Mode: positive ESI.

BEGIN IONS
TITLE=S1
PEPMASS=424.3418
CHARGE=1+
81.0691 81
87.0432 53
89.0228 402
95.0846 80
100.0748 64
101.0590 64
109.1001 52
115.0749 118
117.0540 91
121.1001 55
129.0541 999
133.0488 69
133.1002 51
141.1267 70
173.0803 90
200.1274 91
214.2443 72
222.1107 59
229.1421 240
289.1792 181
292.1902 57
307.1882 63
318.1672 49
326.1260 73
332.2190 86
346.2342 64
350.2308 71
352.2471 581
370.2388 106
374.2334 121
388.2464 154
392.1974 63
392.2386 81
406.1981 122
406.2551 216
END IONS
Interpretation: Tentative composition C25H46NO4+. Confidence 0.59. Retention time: 476 s.
Peak formulas, by exact mass: 352.2471 C20H34NO4+ loss of C5H12 | 229.1421 C12H21O4+ | 222.1107 C12H16NO3+ | 200.1274 C10H18NO3+ | 173.0803 C8H13O4+ | 141.1267 C9H17O+ | 133.1002 C10H13+ | 133.0488 C5H9O4+ | 129.0541 C6H9O3+ | 121.1001 C9H13+ | 117.0540 C5H9O3+ | 115.0749 C6H11O2+ | 109.1001 C8H13+ | 101.0590 C5H9O2+ | 100.0748 C5H10NO+ | 95.0846 C7H11+ | 89.0228 C3H5O3+ | 87.0432 C4H7O2+ | 81.0691 C6H9+

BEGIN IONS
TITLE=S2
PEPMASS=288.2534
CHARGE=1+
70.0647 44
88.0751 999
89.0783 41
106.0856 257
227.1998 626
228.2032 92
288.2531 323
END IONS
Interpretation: [M+H]+ of C16H33NO3; a weak lead is Lauryl diethanolamide, CCCCCCCCCCCC(=O)N(CCO)CCO or something close to it. Likely class: Fatty Acyls. Confidence 0.61. Retention time: 474 s.
Ranked candidates for C16H33NO3 [M+H]+: Lauryl diethanolamide, CCCCCCCCCCCC(=O)N(CCO)CCO (61%) | 2-(2-hydroxyethylamino)ethyl dodecanoate, CCCCCCCCCCCC(=O)OCCNCCO (6%) | other (33%)
Peak formulas, by exact mass: 288.2531 precursor | 227.1998 C14H27O2+ loss of C2H7NO | 106.0856 C4H12NO2+ | 88.0751 C4H10NO+ | 70.0647 C4H8N+

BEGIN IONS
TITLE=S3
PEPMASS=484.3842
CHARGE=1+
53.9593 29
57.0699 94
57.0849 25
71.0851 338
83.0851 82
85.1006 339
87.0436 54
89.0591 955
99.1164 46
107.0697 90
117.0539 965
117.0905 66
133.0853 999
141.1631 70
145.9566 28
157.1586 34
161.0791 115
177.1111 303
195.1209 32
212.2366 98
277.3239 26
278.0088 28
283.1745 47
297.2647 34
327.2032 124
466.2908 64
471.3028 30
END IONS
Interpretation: [M+NH4]+ of C24H50O8; a weak lead is CCCCCCCCCCOCCOCCOCCOCCOCCOCCOCCO or something close to it. Confidence 0.63. Retention time: 555 s.
Ranked candidates for C24H50O8 [M+NH4]+: CCCCCCCCCCOCCOCCOCCOCCOCCOCCOCCO (63%) | other (37%)
Peak formulas, by exact mass: 283.1745 C12H27O7+ | 212.2366 C14H30N+ | 177.1111 C8H17O4+ | 141.1631 C10H21+ | 133.0853 C6H13O3+ | 117.0905 C6H13O2+ | 117.0539 C5H9O3+ | 107.0697 C4H11O3+ | 99.1164 C7H15+ | 89.0591 C4H9O2+ | 87.0436 C4H7O2+ | 85.1006 C6H13+ | 83.0851 C6H11+ | 71.0851 C5H11+ | 57.0699 C4H9+

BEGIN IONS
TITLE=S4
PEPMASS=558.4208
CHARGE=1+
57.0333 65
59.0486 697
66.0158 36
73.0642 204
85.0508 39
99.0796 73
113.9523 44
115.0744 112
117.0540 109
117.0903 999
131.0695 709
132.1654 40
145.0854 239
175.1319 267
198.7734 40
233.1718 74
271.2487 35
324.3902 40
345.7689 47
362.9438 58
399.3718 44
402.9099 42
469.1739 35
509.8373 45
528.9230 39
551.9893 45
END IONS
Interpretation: Tentatively PPG (9), CC(O)COC(C)COC(C)COC(C)COC(C)COC(C)COC(C)COC(C)COC(C)CO (C27H56O10, [M+NH4]+). A better scan would help confirm this. Confidence 0.65. Retention time: 463 s.
Ranked candidates for C27H56O10 [M+NH4]+: PPG (9), CC(O)COC(C)COC(C)COC(C)COC(C)COC(C)COC(C)COC(C)COC(C)CO (65%) | other (35%)
Peak formulas, by exact mass: 175.1319 C9H19O3+ | 145.0854 C7H13O3+ | 131.0695 C6H11O3+ | 117.0903 C6H13O2+ | 117.0540 C5H9O3+ | 115.0744 C6H11O2+ | 99.0796 C6H11O+ | 73.0642 C4H9O+ | 59.0486 C3H7O+ | 57.0333 C3H5O+

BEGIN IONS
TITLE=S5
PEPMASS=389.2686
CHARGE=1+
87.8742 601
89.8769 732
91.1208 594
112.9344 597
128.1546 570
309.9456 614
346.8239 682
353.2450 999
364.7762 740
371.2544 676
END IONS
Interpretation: Composition C24H37O4+; not identified further. Retention time: 489 s.

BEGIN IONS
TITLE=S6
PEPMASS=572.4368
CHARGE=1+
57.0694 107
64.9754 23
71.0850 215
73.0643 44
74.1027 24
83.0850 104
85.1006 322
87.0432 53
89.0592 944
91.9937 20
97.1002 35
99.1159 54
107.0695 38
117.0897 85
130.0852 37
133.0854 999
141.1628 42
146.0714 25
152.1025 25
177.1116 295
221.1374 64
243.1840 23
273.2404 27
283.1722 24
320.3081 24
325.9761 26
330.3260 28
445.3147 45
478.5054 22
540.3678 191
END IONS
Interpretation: [M+NH4]+ of C28H58O10; a weak lead is CCCCCCCCCCOCCOCCOCCOCCOCCOCCOCCOCCOCCO or something close to it. Likely class: Organooxygen compounds. Confidence 0.52. Retention time: 549 s.
Ranked candidates for C28H58O10 [M+NH4]+: CCCCCCCCCCOCCOCCOCCOCCOCCOCCOCCOCCOCCO (52%) | CC(C)CCCCCCCOCCOCCOCCOCCOCCOCCOCCOCCOCCO (4%) | other (44%)
Peak formulas, by exact mass: 221.1374 C10H21O5+ | 177.1116 C8H17O4+ | 141.1628 C10H21+ | 133.0854 C6H13O3+ | 117.0897 C6H13O2+ | 99.1159 C7H15+ | 89.0592 C4H9O2+ | 87.0432 C4H7O2+ | 85.1006 C6H13+ | 83.0850 C6H11+ | 73.0643 C4H9O+ | 71.0850 C5H11+ | 57.0694 C4H9+

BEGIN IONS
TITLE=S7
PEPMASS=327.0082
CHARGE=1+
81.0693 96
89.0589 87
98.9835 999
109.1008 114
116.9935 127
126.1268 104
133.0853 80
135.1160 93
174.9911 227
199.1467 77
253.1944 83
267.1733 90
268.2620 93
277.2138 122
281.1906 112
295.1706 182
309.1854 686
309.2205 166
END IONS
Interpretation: Tentative composition C9H19Cl3O4P+. Retention time: 492 s.

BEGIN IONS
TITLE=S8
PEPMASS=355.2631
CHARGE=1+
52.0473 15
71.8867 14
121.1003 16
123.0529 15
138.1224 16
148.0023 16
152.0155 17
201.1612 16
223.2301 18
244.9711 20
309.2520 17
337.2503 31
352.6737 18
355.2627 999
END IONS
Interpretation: Composition C24H35O2+; not identified further. A better scan would help confirm this. Retention time: 506 s.

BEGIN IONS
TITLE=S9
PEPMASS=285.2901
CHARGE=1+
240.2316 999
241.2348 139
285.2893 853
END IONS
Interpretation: Ion C17H37N2O+, likely [M+H]+ of C17H36N2O; structure open. Confidence 0.85. Retention time: 450 s.
Ranked candidates for C17H36N2O [M+H]+: N-[3-(Dimethylamino)propyl]dodecanamide, CCCCCCCCCCCC(=O)NCCCN(C)C (28%) | N-[2-(dimethylamino)ethyl]tridecanamide, CCCCCCCCCCCCC(=O)NCCN(C)C (5%) | N-[3-(ethylamino)propyl]dodecanamide, CCCCCCCCCCCC(=O)NCCCNCC (4%) | other (63%)
Peak formulas, by exact mass: 285.2893 precursor | 240.2316 C15H30NO+ loss of C2H7N

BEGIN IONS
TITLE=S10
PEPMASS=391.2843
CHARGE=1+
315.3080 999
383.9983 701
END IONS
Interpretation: Composition C24H39O4+; not identified further. A better scan would help confirm this. Retention time: 486 s.

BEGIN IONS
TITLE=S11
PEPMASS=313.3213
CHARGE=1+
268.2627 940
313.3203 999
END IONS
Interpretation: Ion C19H41N2O+, likely [M+H]+ of C19H40N2O; structure open. Confidence 0.90. Retention time: 512 s.
Ranked candidates for C19H40N2O [M+H]+: N-[3-(dimethylamino)propyl]tetradecanamide, CCCCCCCCCCCCCC(=O)NCCCN(C)C (40%) | N-[3-(dimethylamino)propyl]-2-hexyloctanamide, CCCCCCC(CCCCCC)C(=O)NCCCN(C)C (3%) | other (57%)
Peak formulas, by exact mass: 313.3203 precursor | 268.2627 C17H34NO+ loss of C2H7N

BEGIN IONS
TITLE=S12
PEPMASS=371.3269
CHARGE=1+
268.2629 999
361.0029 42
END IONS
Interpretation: Composition C21H43N2O3+; not identified further. A better scan would help confirm this. Confidence 0.97. Retention time: 513 s.
Peak formulas, by exact mass: 268.2629 C17H34NO+

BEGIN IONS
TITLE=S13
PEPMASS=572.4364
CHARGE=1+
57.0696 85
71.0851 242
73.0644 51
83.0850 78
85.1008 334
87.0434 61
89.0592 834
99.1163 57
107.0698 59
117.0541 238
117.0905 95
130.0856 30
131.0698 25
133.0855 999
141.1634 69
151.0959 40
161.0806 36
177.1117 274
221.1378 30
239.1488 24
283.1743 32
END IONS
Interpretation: [M+NH4]+ of C28H58O10; a weak lead is CCCCCCCCCCOCCOCCOCCOCCOCCOCCOCCOCCOCCO or something close to it. Confidence 0.53. Retention time: 552 s.
Ranked candidates for C28H58O10 [M+NH4]+: CCCCCCCCCCOCCOCCOCCOCCOCCOCCOCCOCCOCCO (53%) | CC(C)CCCCCCCOCCOCCOCCOCCOCCOCCOCCOCCOCCO (4%) | other (43%)
Peak formulas, by exact mass: 177.1117 C8H17O4+ | 151.0959 C6H15O4+ | 141.1634 C10H21+ | 133.0855 C6H13O3+ | 117.0905 C6H13O2+ | 117.0541 C5H9O3+ | 107.0698 C4H11O3+ | 99.1163 C7H15+ | 89.0592 C4H9O2+ | 87.0434 C4H7O2+ | 85.1008 C6H13+ | 83.0850 C6H11+ | 73.0644 C4H9O+ | 71.0851 C5H11+ | 57.0696 C4H9+

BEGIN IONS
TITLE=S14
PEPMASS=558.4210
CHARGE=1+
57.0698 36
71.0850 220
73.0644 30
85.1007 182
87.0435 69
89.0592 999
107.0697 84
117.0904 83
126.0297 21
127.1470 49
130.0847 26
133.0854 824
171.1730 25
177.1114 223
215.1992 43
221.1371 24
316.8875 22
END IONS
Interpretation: Tentatively CCCCCCCCCOCCOCCOCCOCCOCCOCCOCCOCCOCCO (C27H56O10, [M+NH4]+). Likely class: Organooxygen compounds. Confidence 0.54. Retention time: 544 s.
Ranked candidates for C27H56O10 [M+NH4]+: CCCCCCCCCOCCOCCOCCOCCOCCOCCOCCOCCOCCO (54%) | other (46%)
Peak formulas, by exact mass: 215.1992 C13H27O2+ | 177.1114 C8H17O4+ | 133.0854 C6H13O3+ | 127.1470 C9H19+ | 117.0904 C6H13O2+ | 107.0697 C4H11O3+ | 89.0592 C4H9O2+ | 87.0435 C4H7O2+ | 85.1007 C6H13+ | 71.0850 C5H11+

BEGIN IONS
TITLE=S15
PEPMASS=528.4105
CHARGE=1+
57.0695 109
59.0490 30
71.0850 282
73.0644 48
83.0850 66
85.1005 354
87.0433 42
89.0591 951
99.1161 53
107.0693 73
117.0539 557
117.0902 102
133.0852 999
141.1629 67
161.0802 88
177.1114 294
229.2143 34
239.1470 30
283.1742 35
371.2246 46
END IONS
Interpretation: [M+NH4]+ of C26H54O9; a weak lead is CCCCCCCCCCOCCOCCOCCOCCOCCOCCOCCOCCO or something close to it. Confidence 0.70. Retention time: 553 s.
Ranked candidates for C26H54O9 [M+NH4]+: CCCCCCCCCCOCCOCCOCCOCCOCCOCCOCCOCCO (70%) | other (30%)
Peak formulas, by exact mass: 177.1114 C8H17O4+ | 161.0802 C7H13O4+ | 141.1629 C10H21+ | 133.0852 C6H13O3+ | 117.0902 C6H13O2+ | 117.0539 C5H9O3+ | 107.0693 C4H11O3+ | 99.1161 C7H15+ | 89.0591 C4H9O2+ | 87.0433 C4H7O2+ | 85.1005 C6H13+ | 83.0850 C6H11+ | 73.0644 C4H9O+ | 71.0850 C5H11+ | 57.0695 C4H9+

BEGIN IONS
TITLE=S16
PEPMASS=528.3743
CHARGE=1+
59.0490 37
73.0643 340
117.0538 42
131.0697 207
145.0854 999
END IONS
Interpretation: Ion C25H54NO10+, likely [M+NH4]+ of C25H50O10; structure open. A better scan would help confirm this. Confidence 0.78. Retention time: 500 s.
Peak formulas, by exact mass: 145.0854 C7H13O3+ | 131.0697 C6H11O3+ | 117.0538 C5H9O3+ | 73.0643 C4H9O+

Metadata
Source given for the study: environmental samples
MS platform: LTQ Orbitrap Elite
Study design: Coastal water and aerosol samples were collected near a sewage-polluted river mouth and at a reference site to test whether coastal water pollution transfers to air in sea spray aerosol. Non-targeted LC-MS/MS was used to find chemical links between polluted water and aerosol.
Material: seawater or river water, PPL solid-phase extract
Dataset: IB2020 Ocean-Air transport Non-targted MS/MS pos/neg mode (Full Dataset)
